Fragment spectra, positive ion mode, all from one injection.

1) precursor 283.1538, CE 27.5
dominant: m/z 55.055 [C4H7+]	163.112 [C11H15O+]	283.154 [C15H23O5+ precursor]	79.055 [C6H7+]	93.070 [C7H9+]	57.034 [C3H5O+]	81.071 [C6H9+]	83.050 [C5H7O+]	145.101 [C11H13+]	83.013 [C4H3O2+]	91.055 [C7H7+]	67.055 [C5H7+]	55.019 [C3H3O+]	83.086 [C6H11+]
What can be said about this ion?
Ion C15H23O5+, likely [M+H]+ of C15H22O5; structure open. (p = 0.81).

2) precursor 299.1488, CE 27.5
intermediate: m/z 109.029 [C6H5O2+]	57.034 [C3H5O+]	151.112 [C10H15O+]
dominant: m/z 133.101 [C10H13+]	299.149 [C15H23O6+ precursor]	99.008 [C4H3O3+]	161.096 [C11H13O+]	55.055 [C4H7+]	91.055 [C7H7+]	225.112 [C12H17O4+ (C3H6O2 lost)]	81.071 [C6H9+]	105.070 [C8H9+]	93.070 [C7H9+]	179.107 [C11H15O2+]
Identity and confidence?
Ion C15H23O6+, likely [M+H]+ of C15H22O6; structure open. (p = 0.80).

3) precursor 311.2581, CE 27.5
minor: m/z 93.070 [C7H9+]	121.102 [C9H13+]
intermediate: m/z 57.071 [C4H9+]	57.034 [C3H5O+]	71.086 [C5H11+]	81.071 [C6H9+]	111.117 [C8H15+]	95.086 [C7H11+]	67.055 [C5H7+]
dominant: m/z 311.258 [C19H35O3+ precursor]	69.071 [C5H9+]	55.055 [C4H7+]	83.086 [C6H11+]	97.102 [C7H13+]
Identity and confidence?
Tentatively the lipid MG 16:1 (C19H36O4, [M+H-H2O]+). (p = 0.52).

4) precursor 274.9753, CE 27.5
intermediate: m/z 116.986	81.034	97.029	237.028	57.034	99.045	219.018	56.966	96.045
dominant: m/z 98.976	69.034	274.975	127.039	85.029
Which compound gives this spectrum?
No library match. Formula: undetermined.

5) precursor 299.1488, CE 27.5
intermediate: m/z 93.070 [C7H9+]	57.034 [C3H5O+]	189.091 [C12H13O2+]	119.086 [C9H11+]
dominant: m/z 133.101 [C10H13+]	299.149 [C15H23O6+ precursor]	99.008 [C4H3O3+]	161.096 [C11H13O+]	55.055 [C4H7+]	91.055 [C7H7+]	225.112 [C12H17O4+ (C3H6O2 lost)]	81.071 [C6H9+]	105.070 [C8H9+]	179.107 [C11H15O2+]
What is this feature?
Ion C15H23O6+, likely [M+H]+ of C15H22O6; structure open. (p = 0.80).

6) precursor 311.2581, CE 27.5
minor: m/z 67.055 [C5H7+]	95.086 [C7H11+]	93.070 [C7H9+]	85.102 [C6H13+]
intermediate: m/z 57.071 [C4H9+]	57.034 [C3H5O+]	71.086 [C5H11+]	81.071 [C6H9+]	111.117 [C8H15+]
dominant: m/z 311.258 [C19H35O3+ precursor]	69.071 [C5H9+]	55.055 [C4H7+]	83.086 [C6H11+]	97.102 [C7H13+]
Which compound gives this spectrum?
Tentatively the lipid MG 16:1 (C19H36O4, [M+H-H2O]+). (p = 0.52).

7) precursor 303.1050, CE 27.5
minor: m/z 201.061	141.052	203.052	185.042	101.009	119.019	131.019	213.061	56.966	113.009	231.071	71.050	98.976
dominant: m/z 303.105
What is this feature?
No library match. Formula: undetermined. Neutral losses: C6H10O5 to 141.052.

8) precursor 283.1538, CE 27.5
dominant: m/z 283.154 [C15H23O5+ precursor]	163.112 [C11H15O+]	55.055 [C4H7+]	93.070 [C7H9+]	79.055 [C6H7+]	57.034 [C3H5O+]	145.101 [C11H13+]	81.071 [C6H9+]	83.050 [C5H7O+]	55.019 [C3H3O+]	135.117 [C10H15+]	83.086 [C6H11+]	91.055 [C7H7+]	83.013 [C4H3O2+]
What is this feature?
Ion C15H23O5+, likely [M+H]+ of C15H22O5; structure open. (p = 0.81).

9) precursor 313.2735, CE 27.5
minor: m/z 55.055 [C4H7+]	257.247	97.102 [C7H13+]
intermediate: m/z 95.086 [C7H11+]	85.102 [C6H13+]	57.034 [C3H5O+]	81.071 [C6H9+]	83.086 [C6H11+]	67.055 [C5H7+]	69.071 [C5H9+]	109.102 [C8H13+]
dominant: m/z 313.273 [C19H37O3+ precursor]	57.071 [C4H9+]	71.086 [C5H11+]
What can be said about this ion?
Probably MG 16:0, C19H38O4, as [M+H-H2O]+. (p = 0.84).

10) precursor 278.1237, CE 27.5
minor: m/z 95.027	116.071	53.015
intermediate: m/z 95.050 [C6H7O+]	123.044 [C7H7O2+]	149.024 [C8H5O3+]	85.029 [C4H5O2+]	98.976	69.034 [C4H5O+]	83.050 [C5H7O+]
dominant: m/z 81.034 [C5H5O+]
Which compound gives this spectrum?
Ion C11H20NO7+, likely [M+NH4]+ of C11H16O7; structure open. (p = 0.88).

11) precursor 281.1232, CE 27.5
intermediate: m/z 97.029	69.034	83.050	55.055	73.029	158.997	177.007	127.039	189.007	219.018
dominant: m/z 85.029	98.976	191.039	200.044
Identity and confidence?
Ion C11H21O8+, likely [M+H]+ of C11H20O8; structure open. Much of the strong signal is not assigned to this ion.

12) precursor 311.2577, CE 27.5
intermediate: m/z 83.086 [C6H11+]	81.071 [C6H9+]	95.086 [C7H11+]	67.055 [C5H7+]	57.034 [C3H5O+]	97.102 [C7H13+]	57.071 [C4H9+]	93.070 [C7H9+]	121.101 [C9H13+]	79.055 [C6H7+]	107.086 [C8H11+]
dominant: m/z 311.258 [C19H35O3+ precursor]	69.071 [C5H9+]	55.055 [C4H7+]
Which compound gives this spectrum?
Tentatively the lipid MG 16:1 (C19H36O4, [M+H-H2O]+). (p = 0.53).

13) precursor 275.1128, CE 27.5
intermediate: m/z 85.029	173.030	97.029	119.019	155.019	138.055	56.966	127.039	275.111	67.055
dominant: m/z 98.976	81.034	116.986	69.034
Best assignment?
Ion formula probably C12H19O7+.

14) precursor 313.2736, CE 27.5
minor: m/z 257.248 [C16H33O2+ (C3H4O lost)]	97.102 [C7H13+]
intermediate: m/z 95.086 [C7H11+]	85.102 [C6H13+]	57.034 [C3H5O+]	81.071 [C6H9+]	83.086 [C6H11+]	69.071 [C5H9+]	109.102 [C8H13+]	67.055 [C5H7+]	55.055 [C4H7+]
dominant: m/z 313.274 [C19H37O3+ precursor]	57.071 [C4H9+]	71.086 [C5H11+]
Annotation?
Probably MG 16:0, C19H38O4, as [M+H-H2O]+. (p = 0.84).

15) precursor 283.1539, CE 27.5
dominant: m/z 93.070 [C7H9+]	55.055 [C4H7+]	163.112 [C11H15O+]	283.154 [C15H23O5+ precursor]	57.034 [C3H5O+]	79.055 [C6H7+]	81.071 [C6H9+]	83.050 [C5H7O+]	83.086 [C6H11+]	91.055 [C7H7+]	67.055 [C5H7+]	145.101 [C11H13+]	55.019 [C3H3O+]	135.117 [C10H15+]
Identity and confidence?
Ion C15H23O5+, likely [M+H]+ of C15H22O5; structure open. (p = 0.81).

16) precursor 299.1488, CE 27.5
intermediate: m/z 57.034 [C3H5O+]	189.091 [C12H13O2+]	109.029 [C6H5O2+]	67.055 [C5H7+]
dominant: m/z 133.101 [C10H13+]	299.149 [C15H23O6+ precursor]	99.008 [C4H3O3+]	91.055 [C7H7+]	161.096 [C11H13O+]	55.055 [C4H7+]	105.070 [C8H9+]	81.071 [C6H9+]	179.107 [C11H15O2+]	93.070 [C7H9+]
Which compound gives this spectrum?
Ion C15H23O6+, likely [M+H]+ of C15H22O6; structure open. (p = 0.80).

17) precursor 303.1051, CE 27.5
minor: m/z 141.053 [C5H10NaO3+]	201.061 [C5H13O8+]	185.042 [C6H10NaO5+]	101.009	119.019	243.072	213.061 [C6H13O8+ (C5H7Na lost)]	131.019	98.976	155.019 [C3H7O7+]	159.051	161.030	177.061
dominant: m/z 303.105 [C11H20NaO8+ precursor]
Which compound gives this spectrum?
Ion formula probably C11H20NaO8+. (p = 0.64).

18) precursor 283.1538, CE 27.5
dominant: m/z 163.112 [C11H15O+]	283.154 [C15H23O5+ precursor]	93.070 [C7H9+]	55.055 [C4H7+]	79.055 [C6H7+]	57.034 [C3H5O+]	81.071 [C6H9+]	145.101 [C11H13+]	83.086 [C6H11+]	67.055 [C5H7+]	55.019 [C3H3O+]	135.117 [C10H15+]	83.050 [C5H7O+]	83.013 [C4H3O2+]
What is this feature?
Ion C15H23O5+, likely [M+H]+ of C15H22O5; structure open. (p = 0.81).

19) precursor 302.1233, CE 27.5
minor: m/z 127.039 [C6H7O3+]	69.071 [C5H9+]	154.086 [C8H12NO2+]
intermediate: m/z 67.055 [C5H7+]	112.076 [C6H10NO+]	69.034 [C4H5O+]	206.081 [C11H12NO3+ (C2H8O4 lost)]	109.029 [C6H5O2+]	248.092 [C13H14NO4+ (3 H2O lost)]
dominant: m/z 140.071 [C7H10NO2+]	182.081 [C9H12NO3+]	95.050 [C6H7O+]	85.029 [C4H5O2+]	97.029 [C5H5O2+]
What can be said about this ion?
Ion C13H20NO7+, likely [M+H]+ of C13H19NO7; structure open. (p = 0.86).
Structure candidates for C13H19NO7 [M+H]+, most likely first: 0.39 CCC1=C(C)C(=O)N(C2OC(CO)C(O)C(O)C2O)C1=O; 0.61 none of these

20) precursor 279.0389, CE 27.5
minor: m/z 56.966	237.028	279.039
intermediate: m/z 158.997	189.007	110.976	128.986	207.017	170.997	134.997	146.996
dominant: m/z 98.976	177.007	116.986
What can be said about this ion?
Reads as calcium adduct ion (CaC8H15O8+). (p = 0.93).

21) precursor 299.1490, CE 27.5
intermediate: m/z 225.112 [C12H17O4+ (C3H6O2 lost)]	57.034 [C3H5O+]	83.086 [C6H11+]	109.029 [C6H5O2+]	179.107 [C11H15O2+]
dominant: m/z 133.101 [C10H13+]	299.149 [C15H23O6+ precursor]	99.008 [C4H3O3+]	161.096 [C11H13O+]	91.055 [C7H7+]	55.055 [C4H7+]	81.071 [C6H9+]	105.070 [C8H9+]	93.070 [C7H9+]
What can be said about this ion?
Ion C15H23O6+, likely [M+H]+ of C15H22O6; structure open. (p = 0.80).

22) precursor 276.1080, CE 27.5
minor: m/z 81.034 [C5H5O+]	138.055 [C7H8NO2+]	127.039 [C6H7O3+]	53.039 [C4H5+]	115.039 [C5H7O3+]	55.019 [C3H3O+]
intermediate: m/z 114.055 [C5H8NO2+]	85.029 [C4H5O2+]	84.045 [C4H6NO+]	69.034 [C4H5O+]	97.029 [C5H5O2+]	68.050 [C4H6N+]	98.976
dominant: m/z 96.045 [C5H6NO+]
Identity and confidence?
Ion C11H18NO7+, likely [M+H]+ of C11H17NO7; structure open. (p = 0.84).

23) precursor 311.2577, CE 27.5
intermediate: m/z 57.034 [C3H5O+]	81.071 [C6H9+]	71.086 [C5H11+]	67.055 [C5H7+]	95.086 [C7H11+]	93.070 [C7H9+]	111.117 [C8H15+]	121.102 [C9H13+]
dominant: m/z 311.258 [C19H35O3+ precursor]	69.071 [C5H9+]	55.055 [C4H7+]	83.086 [C6H11+]	97.102 [C7H13+]	57.071 [C4H9+]
What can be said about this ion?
Tentatively the lipid MG 16:1 (C19H36O4, [M+H-H2O]+). (p = 0.52).

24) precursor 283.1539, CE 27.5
dominant: m/z 163.112 [C11H15O+]	283.154 [C15H23O5+ precursor]	93.070 [C7H9+]	55.055 [C4H7+]	81.071 [C6H9+]	79.055 [C6H7+]	57.034 [C3H5O+]	145.101 [C11H13+]	83.013 [C4H3O2+]	83.050 [C5H7O+]	135.117 [C10H15+]	107.086 [C8H11+]	83.086 [C6H11+]	91.055 [C7H7+]
Best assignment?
Ion C15H23O5+, likely [M+H]+ of C15H22O5; structure open. (p = 0.81).

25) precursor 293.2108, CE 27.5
dominant: m/z 81.071 [C6H9+]	67.055 [C5H7+]	105.070 [C8H9+]	275.200 [C18H27O2+ (H2O lost)]	133.101 [C10H13+]	81.034 [C5H5O+]	91.055 [C7H7+]	293.211 [C18H29O3+ precursor]	69.071 [C5H9+]	79.055 [C6H7+]	95.086 [C7H11+]	93.070 [C7H9+]	119.086 [C9H11+]	97.065 [C6H9O+]
Annotation?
Ion C18H29O3+, likely [M+H]+ of C18H28O3; structure open. Likely class: Fatty Acyls. (p = 0.79).

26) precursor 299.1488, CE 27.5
intermediate: m/z 93.070 [C7H9+]	179.107 [C11H15O2+]	57.034 [C3H5O+]
dominant: m/z 133.101 [C10H13+]	299.149 [C15H23O6+ precursor]	99.008 [C4H3O3+]	55.055 [C4H7+]	91.055 [C7H7+]	81.070 [C6H9+]	67.055 [C5H7+]	105.070 [C8H9+]	161.096 [C11H13O+]	119.086 [C9H11+]	225.112 [C12H17O4+ (C3H6O2 lost)]
Best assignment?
Ion C15H23O6+, likely [M+H]+ of C15H22O6; structure open. (p = 0.80).

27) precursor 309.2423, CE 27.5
intermediate: m/z 309.243 [C19H33O3+ precursor]	69.071 [C5H9+]	55.055 [C4H7+]	91.055 [C7H7+]	105.070 [C8H9+]	107.086 [C8H11+]	95.050 [C6H7O+]	133.101 [C10H13+]
dominant: m/z 277.216 [C18H29O2+ (CH4O lost)]	81.071 [C6H9+]	93.070 [C7H9+]	67.055 [C5H7+]	95.086 [C7H11+]	79.055 [C6H7+]
Identity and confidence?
Tentatively the lipid FA 18:3;O methyl ester (C19H32O3, [M+H]+). (p = 0.63).

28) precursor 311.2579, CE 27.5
intermediate: m/z 97.102 [C7H13+]	57.071 [C4H9+]	57.034 [C3H5O+]	81.071 [C6H9+]	95.086 [C7H11+]	67.055 [C5H7+]	71.086 [C5H11+]	93.070 [C7H9+]	237.112	121.102 [C9H13+]
dominant: m/z 311.258 [C19H35O3+ precursor]	69.071 [C5H9+]	83.086 [C6H11+]	55.055 [C4H7+]
Annotation?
Tentatively the lipid MG 16:1 (C19H36O4, [M+H-H2O]+). (p = 0.52).

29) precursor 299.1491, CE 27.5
intermediate: m/z 93.071 [C7H9+]	225.112 [C12H17O4+ (C3H6O2 lost)]	109.029 [C6H5O2+]	179.107 [C11H15O2+]	57.034 [C3H5O+]
dominant: m/z 133.101 [C10H13+]	299.149 [C15H23O6+ precursor]	99.008 [C4H3O3+]	91.055 [C7H7+]	161.096 [C11H13O+]	55.055 [C4H7+]	81.071 [C6H9+]	67.055 [C5H7+]	105.070 [C8H9+]
What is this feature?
Ion C15H23O6+, likely [M+H]+ of C15H22O6; structure open. (p = 0.80).

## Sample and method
Species named by the depositors: Lygodium japonicum
Acquired on: Q Exactive
Project: Reference metabolome of Lygodium japonicum, several tissues, redundant spectra removed
